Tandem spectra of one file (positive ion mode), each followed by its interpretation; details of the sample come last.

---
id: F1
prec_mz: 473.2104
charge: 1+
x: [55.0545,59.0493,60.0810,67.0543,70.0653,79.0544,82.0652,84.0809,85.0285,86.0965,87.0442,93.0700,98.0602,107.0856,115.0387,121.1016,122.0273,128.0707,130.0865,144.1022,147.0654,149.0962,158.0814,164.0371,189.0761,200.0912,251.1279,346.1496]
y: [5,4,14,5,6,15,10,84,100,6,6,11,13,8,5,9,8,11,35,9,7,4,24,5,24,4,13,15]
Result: Small ions: 158.0814 C7H12NO3+, 144.1022 C7H14NO2+, 130.0865 C6H12NO2+, 128.0707 C6H10NO2+, 121.1016 C9H13+, 107.0856 C8H11+, 98.0602 C5H8NO+, 93.0700 C7H9+, 87.0442 C4H7O2+, 86.0965 C5H12N+, 85.0285 C4H5O2+, 84.0809 C5H10N+, 82.0652 C5H8N+, 79.0544 C6H7+, 70.0653 C4H8N+, 60.0810 C3H10N+. Possible markers: 85.0285 (the acylcarnitine marker), 84.0809 (lysine or pipecolate immonium). No confident formula. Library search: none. RT = 4.5 min

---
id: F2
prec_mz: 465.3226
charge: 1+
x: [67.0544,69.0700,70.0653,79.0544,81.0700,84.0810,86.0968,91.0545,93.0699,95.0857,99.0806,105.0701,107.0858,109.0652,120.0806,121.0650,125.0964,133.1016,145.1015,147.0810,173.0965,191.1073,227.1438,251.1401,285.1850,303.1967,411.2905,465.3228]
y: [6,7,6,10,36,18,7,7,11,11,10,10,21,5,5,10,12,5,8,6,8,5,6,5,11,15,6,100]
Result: Losses from the precursor: 3 H2O to 411.2905. Small ions: 145.1015 C11H13+, 133.1016 C10H13+, 125.0964 C8H13O+, 121.0650 C8H9O+, 120.0806 C8H10N+, 109.0652 C7H9O+, 107.0858 C8H11+, 105.0701 C8H9+, 99.0806 C6H11O+, 95.0857 C7H11+, 93.0699 C7H9+, 91.0545 C7H7+, 86.0968 C5H12N+, 84.0810 C5H10N+, 81.0700 C6H9+, 79.0544 C6H7+, 70.0653 C4H8N+, 69.0700 C5H9+, 67.0544 C5H7+. Possible markers: 91.0545 (benzyl or tropylium), 86.0968 (leucine or isoleucine immonium), 84.0810 (lysine or pipecolate immonium). No confident formula. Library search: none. RT = 4.5 min

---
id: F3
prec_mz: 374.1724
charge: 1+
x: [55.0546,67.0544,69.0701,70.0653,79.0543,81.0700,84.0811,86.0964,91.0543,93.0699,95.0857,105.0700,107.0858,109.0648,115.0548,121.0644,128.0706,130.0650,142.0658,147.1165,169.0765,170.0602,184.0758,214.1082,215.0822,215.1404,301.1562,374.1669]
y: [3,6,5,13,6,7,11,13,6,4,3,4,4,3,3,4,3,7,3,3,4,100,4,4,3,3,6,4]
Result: Ion formula probably C19H24N3O5+. Estimated probability 0.77. RT = 4.5 min.
Fragment ions: 301.1562 C17H21N2O3+ (loss of C2H3NO2); 184.0758 C12H10NO+; 170.0602 C11H8NO+; 130.0650 C9H8N+; 121.0644 C8H9O+; 107.0858 C8H11+; 105.0700 C8H9+; 91.0543 C7H7+; 86.0964 C5H12N+; 84.0811 C5H10N+; 81.0700 C6H9+; 79.0543 C6H7+; 70.0653 C4H8N+; 69.0701 C5H9+; 67.0544 C5H7+

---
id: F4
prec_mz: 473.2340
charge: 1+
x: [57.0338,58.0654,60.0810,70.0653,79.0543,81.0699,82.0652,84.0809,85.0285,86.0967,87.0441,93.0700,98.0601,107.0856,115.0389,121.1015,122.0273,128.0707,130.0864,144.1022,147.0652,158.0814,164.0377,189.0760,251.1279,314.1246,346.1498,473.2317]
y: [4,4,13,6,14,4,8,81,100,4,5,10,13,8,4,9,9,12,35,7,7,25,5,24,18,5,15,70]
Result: Ion formula probably C22H37N2O7S+. A better scan would help confirm this. Estimated probability 0.73. RT = 4.5 min.
Fragment ions: 473.2317 C22H37N2O7S+ (precursor); 314.1246 C14H20NO7+; 251.1279 C14H19O4+; 189.0760 C8H13O5+; 164.0377 C5H10NO3S+; 158.0814 C7H12NO3+; 147.0652 C6H11O4+; 144.1022 C7H14NO2+; 130.0864 C6H12NO2+; 128.0707 C6H10NO2+; 122.0273 C3H8NO2S+; 121.1015 C9H13+; 115.0389 C5H7O3+; 107.0856 C8H11+; 98.0601 C5H8NO+; 93.0700 C7H9+; 87.0441 C4H7O2+; 86.0967 C5H12N+; 85.0285 C4H5O2+; 84.0809 C5H10N+; 82.0652 C5H8N+; 81.0699 C6H9+; 79.0543 C6H7+; 70.0653 C4H8N+; 60.0810 C3H10N+

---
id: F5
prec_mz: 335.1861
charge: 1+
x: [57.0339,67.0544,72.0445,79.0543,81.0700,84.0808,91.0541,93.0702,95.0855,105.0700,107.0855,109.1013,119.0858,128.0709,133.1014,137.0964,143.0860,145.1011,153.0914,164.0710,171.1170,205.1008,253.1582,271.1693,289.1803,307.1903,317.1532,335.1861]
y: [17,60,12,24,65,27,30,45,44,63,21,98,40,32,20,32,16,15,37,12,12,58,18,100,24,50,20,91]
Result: Losses from the precursor: CO to 307.1903, CH2O2 to 289.1803, CH2O2 + H2O to 271.1693. Small ions: 171.1170 C13H15+, 145.1011 C11H13+, 143.0860 C11H11+, 137.0964 C9H13O+, 133.1014 C10H13+, 128.0709 C6H10NO2+, 119.0858 C9H11+, 109.1013 C8H13+, 107.0855 C8H11+, 105.0700 C8H9+, 95.0855 C7H11+, 93.0702 C7H9+, 91.0541 C7H7+, 84.0808 C5H10N+, 81.0700 C6H9+, 79.0543 C6H7+, 72.0445 C3H6NO+, 67.0544 C5H7+, 57.0339 C3H5O+. Possible markers: 91.0541 (benzyl or tropylium), 84.0808 (lysine or pipecolate immonium). No confident formula. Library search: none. RT = 4.5 min

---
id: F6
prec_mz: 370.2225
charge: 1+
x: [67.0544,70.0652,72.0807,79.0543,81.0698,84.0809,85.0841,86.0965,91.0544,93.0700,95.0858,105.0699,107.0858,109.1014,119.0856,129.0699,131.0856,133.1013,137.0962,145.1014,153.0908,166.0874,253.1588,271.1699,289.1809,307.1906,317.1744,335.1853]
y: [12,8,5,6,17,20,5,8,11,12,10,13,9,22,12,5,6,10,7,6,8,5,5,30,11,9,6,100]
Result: C19H32NO6+; most likely C19H28O6 as [M+NH4]+. No structure assigned. Estimated probability 0.71. RT = 4.5 min.
Fragment ions: 335.1853 C19H27O5+ (loss of H2O + NH3); 317.1744 C19H25O4+ (loss of 2 H2O + NH3); 307.1906 C18H27O4+ (loss of CH5NO2); 289.1809 C18H25O3+ (loss of CH7NO3); 271.1699 C18H23O2+ (loss of CH9NO4); 253.1588 C18H21O+; 166.0874 C9H12NO2+; 153.0908 C9H13O2+; 145.1014 C11H13+; 137.0962 C9H13O+; 133.1013 C10H13+; 131.0856 C10H11+; 129.0699 C10H9+; 119.0856 C9H11+; 109.1014 C8H13+; 107.0858 C8H11+; 105.0699 C8H9+; 95.0858 C7H11+; 93.0700 C7H9+; 91.0544 C7H7+; 81.0698 C6H9+; 79.0543 C6H7+; 67.0544 C5H7+

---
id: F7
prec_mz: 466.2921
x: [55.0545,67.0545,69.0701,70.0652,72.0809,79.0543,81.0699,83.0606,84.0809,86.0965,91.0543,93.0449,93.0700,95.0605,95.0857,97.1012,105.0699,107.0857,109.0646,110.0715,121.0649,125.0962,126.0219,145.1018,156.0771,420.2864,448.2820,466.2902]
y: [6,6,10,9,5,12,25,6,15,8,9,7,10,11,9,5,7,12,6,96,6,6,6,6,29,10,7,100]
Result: Losses from the precursor: CH2O2 to 420.2864. Candidate ion formulas, none certain: C24H40N3O6+, score 0.90. The first would be C24H39N3O6 as [M+H]+. Assuming C24H40N3O6+: assigned ions: 448.2820 C24H38N3O5+, 420.2864 C23H38N3O4+, 156.0771 C6H10N3O2+, 145.1018 C11H13+, 125.0962 C8H13O+, 121.0649 C8H9O+, 110.0715 C5H8N3+, 109.0646 C7H9O+, 107.0857 C8H11+, 105.0699 C8H9+, 97.1012 C7H13+, 95.0857 C7H11+, 95.0605 C5H7N2+, 93.0700 C7H9+, 93.0449 C5H5N2+, 91.0543 C7H7+, 86.0965 C5H12N+, 84.0809 C5H10N+, 83.0606 C4H7N2+, 81.0699 C6H9+, 79.0543 C6H7+, 72.0809 C4H10N+, 70.0652 C4H8N+, 69.0701 C5H9+, 67.0545 C5H7+, 55.0545 C4H7+. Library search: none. RT = 4.5 min

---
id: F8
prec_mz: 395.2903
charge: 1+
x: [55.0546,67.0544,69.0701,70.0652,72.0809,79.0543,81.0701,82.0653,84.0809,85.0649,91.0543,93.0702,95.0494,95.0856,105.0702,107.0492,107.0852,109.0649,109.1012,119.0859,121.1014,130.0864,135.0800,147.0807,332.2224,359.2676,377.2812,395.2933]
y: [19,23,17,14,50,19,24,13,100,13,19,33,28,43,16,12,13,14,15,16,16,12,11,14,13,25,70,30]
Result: Losses from the precursor: 2 H2O to 359.2676. Candidate ion formulas, none certain: C22H39N2O4+, score 0.89. The first would be C22H38N2O4 as [M+H]+. Assuming C22H39N2O4+: fragments: 377.2812 C22H37N2O3+, 332.2224 C20H30NO3+, 147.0807 C10H11O+, 135.0800 C9H11O+, 130.0864 C6H12NO2+, 121.1014 C9H13+, 119.0859 C9H11+, 109.1012 C8H13+, 109.0649 C7H9O+, 107.0852 C8H11+, 107.0492 C7H7O+, 105.0702 C8H9+, 95.0856 C7H11+, 95.0494 C6H7O+, 93.0702 C7H9+, 91.0543 C7H7+, 85.0649 C5H9O+, 84.0809 C5H10N+, 82.0653 C5H8N+, 81.0701 C6H9+, 79.0543 C6H7+, 72.0809 C4H10N+, 70.0652 C4H8N+, 69.0701 C5H9+, 67.0544 C5H7+, 55.0546 C4H7+. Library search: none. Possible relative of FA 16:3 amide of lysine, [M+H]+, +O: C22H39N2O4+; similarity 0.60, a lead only. RT = 4.5 min

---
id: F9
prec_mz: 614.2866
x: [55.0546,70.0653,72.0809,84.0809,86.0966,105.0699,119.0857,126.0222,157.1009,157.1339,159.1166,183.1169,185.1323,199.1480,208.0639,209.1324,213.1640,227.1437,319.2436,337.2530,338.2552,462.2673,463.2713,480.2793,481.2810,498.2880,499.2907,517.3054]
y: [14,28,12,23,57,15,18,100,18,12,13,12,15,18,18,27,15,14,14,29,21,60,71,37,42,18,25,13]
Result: [M+NH4]+ of C26H45NO10S2; a weak lead is 3-Sulfocholyltaurine, CC(CCC(=O)NCCS(=O)(=O)O)C1CCC2C3C(O)CC4CC(OS(=O)(=O)O)CCC4(C)C3CC(O)C12C or something close to it. Likely class: Steroids and steroid derivatives. What was isolated is the M+1 isotope of that ion. Estimated probability 0.51. RT = 4.5 min

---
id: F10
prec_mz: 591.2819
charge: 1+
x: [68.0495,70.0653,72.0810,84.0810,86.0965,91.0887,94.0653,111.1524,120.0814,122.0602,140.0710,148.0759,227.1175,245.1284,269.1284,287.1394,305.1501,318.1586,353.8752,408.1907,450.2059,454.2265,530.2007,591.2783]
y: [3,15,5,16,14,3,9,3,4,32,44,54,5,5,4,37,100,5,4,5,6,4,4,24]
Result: Ion formula probably C32H39N4O7+. Estimated probability 0.65. RT = 4.5 min.
Fragment ions: 591.2783 C32H39N4O7+ (precursor); 450.2059 C30H28NO3+; 408.1907 C23H26N3O4+; 305.1501 C16H21N2O4+; 287.1394 C16H19N2O3+; 269.1284 C16H17N2O2+; 245.1284 C14H17N2O2+; 227.1175 C14H15N2O+; 148.0759 C9H10NO+; 140.0710 C7H10NO2+; 122.0602 C7H8NO+; 94.0653 C6H8N+; 86.0965 C5H12N+; 84.0810 C5H10N+; 72.0810 C4H10N+; 70.0653 C4H8N+

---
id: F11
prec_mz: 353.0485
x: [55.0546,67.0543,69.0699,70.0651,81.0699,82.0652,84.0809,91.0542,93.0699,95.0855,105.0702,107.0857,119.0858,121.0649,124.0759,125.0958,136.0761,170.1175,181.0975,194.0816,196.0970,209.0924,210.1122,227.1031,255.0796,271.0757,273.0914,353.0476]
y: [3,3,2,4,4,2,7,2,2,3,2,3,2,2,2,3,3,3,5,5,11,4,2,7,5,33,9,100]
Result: Losses from the precursor: SO3 to 273.0914. Candidate ion formulas, none certain: C11H17N2O7S2+, score 0.81. The first would be C11H16N2O7S2 as [M+H]+. Assuming C11H17N2O7S2+: main product ions: 273.0914 C11H17N2O4S+, 271.0757 C11H15N2O4S+, 255.0796 C11H15N2O3S+, 227.1031 C10H15N2O4+, 209.0924 C10H13N2O3+, 196.0970 C10H14NO3+, 194.0816 C10H12NO3+, 181.0975 C9H13N2O2+, 170.1175 C9H16NO2+, 136.0761 C8H10NO+, 125.0958 C8H13O+, 124.0759 C7H10NO+, 121.0649 C8H9O+, 119.0858 C9H11+, 107.0857 C8H11+, 105.0702 C8H9+, 95.0855 C7H11+, 93.0699 C7H9+, 91.0542 C7H7+, 84.0809 C5H10N+, 82.0652 C5H8N+, 81.0699 C6H9+, 70.0651 C4H8N+, 69.0699 C5H9+, 67.0543 C5H7+, 55.0546 C4H7+. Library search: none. RT = 4.5 min

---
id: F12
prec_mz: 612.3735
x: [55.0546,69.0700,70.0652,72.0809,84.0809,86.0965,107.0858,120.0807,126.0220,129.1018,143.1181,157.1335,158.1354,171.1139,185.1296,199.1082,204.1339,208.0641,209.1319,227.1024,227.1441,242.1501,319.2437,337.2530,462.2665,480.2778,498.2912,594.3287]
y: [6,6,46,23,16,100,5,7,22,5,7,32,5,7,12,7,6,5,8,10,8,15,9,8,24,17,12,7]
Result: Small ions: 143.1181 C7H15N2O+, 120.0807 C8H10N+, 86.0965 C5H12N+, 84.0809 C5H10N+, 72.0809 C4H10N+, 70.0652 C4H8N+, 69.0700 C5H9+, 55.0546 C4H7+. Possible markers: 86.0965 (leucine or isoleucine immonium), 84.0809 (lysine or pipecolate immonium), 70.0652 (proline immonium). No confident formula. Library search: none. RT = 4.5 min

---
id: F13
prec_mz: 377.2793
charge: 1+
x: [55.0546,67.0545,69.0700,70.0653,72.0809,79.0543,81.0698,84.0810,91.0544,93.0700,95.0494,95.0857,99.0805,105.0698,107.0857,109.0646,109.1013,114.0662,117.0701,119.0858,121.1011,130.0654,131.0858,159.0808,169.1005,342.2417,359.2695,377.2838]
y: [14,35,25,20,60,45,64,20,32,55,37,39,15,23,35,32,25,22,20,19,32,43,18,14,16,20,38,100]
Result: Losses from the precursor: H2O + NH3 to 342.2417. Candidate ion formulas, none certain: C22H37N2O3+, score 0.82. The first would be C22H36N2O3 as [M+H]+. Assuming C22H37N2O3+: main product ions: 359.2695 C22H35N2O2+, 342.2417 C22H32NO2+, 169.1005 C13H13+, 159.0808 C11H11O+, 131.0858 C10H11+, 130.0654 C9H8N+, 121.1011 C9H13+, 119.0858 C9H11+, 117.0701 C9H9+, 109.1013 C8H13+, 109.0646 C7H9O+, 107.0857 C8H11+, 105.0698 C8H9+, 99.0805 C6H11O+, 95.0857 C7H11+, 95.0494 C6H7O+, 93.0700 C7H9+, 91.0544 C7H7+, 84.0810 C5H10N+, 81.0698 C6H9+, 79.0543 C6H7+, 72.0809 C4H10N+, 70.0653 C4H8N+, 69.0700 C5H9+, 67.0545 C5H7+, 55.0546 C4H7+. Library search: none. RT = 4.6 min

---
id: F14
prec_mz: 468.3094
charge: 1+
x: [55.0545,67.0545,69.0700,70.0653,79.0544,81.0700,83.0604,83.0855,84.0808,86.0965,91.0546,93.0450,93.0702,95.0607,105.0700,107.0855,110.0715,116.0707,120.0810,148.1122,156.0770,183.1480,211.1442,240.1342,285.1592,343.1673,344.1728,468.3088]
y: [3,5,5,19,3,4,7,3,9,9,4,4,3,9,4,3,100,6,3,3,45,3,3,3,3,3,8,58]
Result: Ion formula probably C24H42N3O6+. Likely class: Carboxylic acids and derivatives. Estimated probability 0.76. RT = 4.6 min.
Fragment ions: 468.3088 C24H42N3O6+ (precursor); 156.0770 C6H10N3O2+; 116.0707 C5H10NO2+; 110.0715 C5H8N3+; 95.0607 C5H7N2+; 93.0450 C5H5N2+; 86.0965 C5H12N+; 84.0808 C5H10N+; 83.0604 C4H7N2+; 81.0700 C6H9+; 70.0653 C4H8N+; 69.0700 C5H9+; 67.0545 C5H7+

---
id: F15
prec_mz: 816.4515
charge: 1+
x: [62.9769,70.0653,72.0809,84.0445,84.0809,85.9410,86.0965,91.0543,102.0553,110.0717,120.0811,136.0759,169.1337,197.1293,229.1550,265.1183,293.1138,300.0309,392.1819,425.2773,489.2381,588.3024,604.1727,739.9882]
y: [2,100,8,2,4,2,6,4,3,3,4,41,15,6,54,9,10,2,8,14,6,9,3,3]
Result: C40H62N7O11+; most likely C40H61N7O11 as [M+H]+. No structure assigned. Likely class: Carboxylic acids and derivatives. Estimated probability 0.90. RT = 4.6 min.
Fragment ions: 489.2381 C29H33N2O5+; 425.2773 C21H37N4O5+; 265.1183 C13H17N2O4+; 229.1550 C11H21N2O3+; 197.1293 C10H17N2O2+; 169.1337 C9H17N2O+; 136.0759 C8H10NO+; 86.0965 C5H12N+; 84.0809 C5H10N+; 72.0809 C4H10N+; 70.0653 C4H8N+

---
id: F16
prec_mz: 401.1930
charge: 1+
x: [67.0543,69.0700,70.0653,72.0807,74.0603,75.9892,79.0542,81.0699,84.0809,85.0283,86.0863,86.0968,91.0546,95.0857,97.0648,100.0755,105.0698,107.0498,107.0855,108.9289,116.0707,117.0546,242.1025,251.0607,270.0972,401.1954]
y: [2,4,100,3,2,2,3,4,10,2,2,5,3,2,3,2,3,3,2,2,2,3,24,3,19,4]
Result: Candidate ion formulas, none certain: C18H29N2O8+, score 0.52. Assuming C18H29N2O8+: fragments: 270.0972 C12H16NO6+, 242.1025 C11H16NO5+, 86.0968 C5H12N+, 84.0809 C5H10N+, 70.0653 C4H8N+. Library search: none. RT = 4.6 min

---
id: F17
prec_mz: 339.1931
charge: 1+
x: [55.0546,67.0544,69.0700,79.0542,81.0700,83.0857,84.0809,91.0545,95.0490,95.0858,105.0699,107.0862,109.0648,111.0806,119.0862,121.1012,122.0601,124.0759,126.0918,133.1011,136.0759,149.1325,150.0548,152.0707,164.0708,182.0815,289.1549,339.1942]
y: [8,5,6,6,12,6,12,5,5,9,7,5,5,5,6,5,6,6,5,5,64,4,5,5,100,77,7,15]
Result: Ion formula probably C17H27N2O5+. This ion alone may not settle the call. Estimated probability 0.64. RT = 4.6 min.
Fragment ions: 339.1942 C17H27N2O5+ (precursor); 289.1549 C16H21N2O3+ (loss of CH6O2); 182.0815 C9H12NO3+; 164.0708 C9H10NO2+; 152.0707 C8H10NO2+; 150.0548 C8H8NO2+; 149.1325 C11H17+; 136.0759 C8H10NO+; 133.1011 C10H13+; 126.0918 C7H12NO+; 124.0759 C7H10NO+; 122.0601 C7H8NO+; 121.1012 C9H13+; 119.0862 C9H11+; 111.0806 C7H11O+; 109.0648 C7H9O+; 107.0862 C8H11+; 105.0699 C8H9+; 95.0858 C7H11+; 95.0490 C6H7O+; 91.0545 C7H7+; 84.0809 C5H10N+; 83.0857 C6H11+; 81.0700 C6H9+; 79.0542 C6H7+; 69.0700 C5H9+; 67.0544 C5H7+; 55.0546 C4H7+

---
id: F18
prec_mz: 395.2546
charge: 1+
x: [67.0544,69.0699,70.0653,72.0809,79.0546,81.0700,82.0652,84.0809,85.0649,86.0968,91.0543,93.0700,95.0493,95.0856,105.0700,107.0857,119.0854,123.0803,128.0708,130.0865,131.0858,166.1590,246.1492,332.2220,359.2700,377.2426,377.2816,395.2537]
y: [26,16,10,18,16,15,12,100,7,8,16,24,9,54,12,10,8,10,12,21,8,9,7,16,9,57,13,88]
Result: Ion formula probably C21H35N2O5+. A better scan would help confirm this. Estimated probability 0.85. RT = 4.6 min.
Fragment ions: 395.2537 C21H35N2O5+ (precursor); 377.2426 C21H33N2O4+ (loss of H2O); 332.2220 C20H30NO3+ (loss of CH5NO2); 246.1492 C15H20NO2+; 166.1590 C11H20N+; 131.0858 C10H11+; 130.0865 C6H12NO2+; 128.0708 C6H10NO2+; 123.0803 C8H11O+; 119.0854 C9H11+; 107.0857 C8H11+; 105.0700 C8H9+; 95.0856 C7H11+; 95.0493 C6H7O+; 93.0700 C7H9+; 91.0543 C7H7+; 86.0968 C5H12N+; 85.0649 C5H9O+; 84.0809 C5H10N+; 82.0652 C5H8N+; 81.0700 C6H9+; 79.0546 C6H7+; 72.0809 C4H10N+; 70.0653 C4H8N+; 69.0699 C5H9+; 67.0544 C5H7+

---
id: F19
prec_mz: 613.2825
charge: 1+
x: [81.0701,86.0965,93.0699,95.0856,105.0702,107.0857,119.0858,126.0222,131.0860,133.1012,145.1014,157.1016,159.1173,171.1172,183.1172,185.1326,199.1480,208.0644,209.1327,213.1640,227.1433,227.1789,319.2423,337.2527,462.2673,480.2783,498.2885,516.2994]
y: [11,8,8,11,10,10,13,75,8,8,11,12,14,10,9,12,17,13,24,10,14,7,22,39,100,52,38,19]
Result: [M+NH4]+ of C26H45NO10S2; a weak lead is 3-Sulfocholyltaurine, CC(CCC(=O)NCCS(=O)(=O)O)C1CCC2C3C(O)CC4CC(OS(=O)(=O)O)CCC4(C)C3CC(O)C12C or something close to it. Likely class: Steroids and steroid derivatives. Estimated probability 0.52. RT = 4.7 min.
Candidates for C26H45NO10S2 [M+NH4]+, with the chance of each: 26% 3-Sulfocholyltaurine, CC(CCC(=O)NCCS(=O)(=O)O)C1CCC2C3C(O)CC4CC(OS(=O)(=O)O)CCC4(C)C3CC(O)C12C; 16% CC(CCC(=O)NCCS(=O)(=O)O)C1CCC2C3C(OS(=O)(=O)O)CC4CC(O)CCC4(C)C3CC(O)C12C; 58% something else
Fragment ions: 516.2994 C26H46NO7S+ (loss of H3NO3S); 227.1789 C17H23+; 227.1433 C16H19O+; 213.1640 C16H21+; 208.0644 C7H14NO4S+; 199.1480 C15H19+; 185.1326 C14H17+; 183.1172 C14H15+; 171.1172 C13H15+; 159.1173 C12H15+; 157.1016 C12H13+; 145.1014 C11H13+; 133.1012 C10H13+; 131.0860 C10H11+; 126.0222 C2H8NO3S+; 119.0858 C9H11+; 107.0857 C8H11+; 105.0702 C8H9+; 95.0856 C7H11+; 93.0699 C7H9+; 86.0965 C5H12N+; 81.0701 C6H9+

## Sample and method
Organism or sample type: Mus musculus
Mass spectrometer: Q Exactive
Run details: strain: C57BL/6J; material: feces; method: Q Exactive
Title: Hyperglycemic Gut Antibiotic Resilience
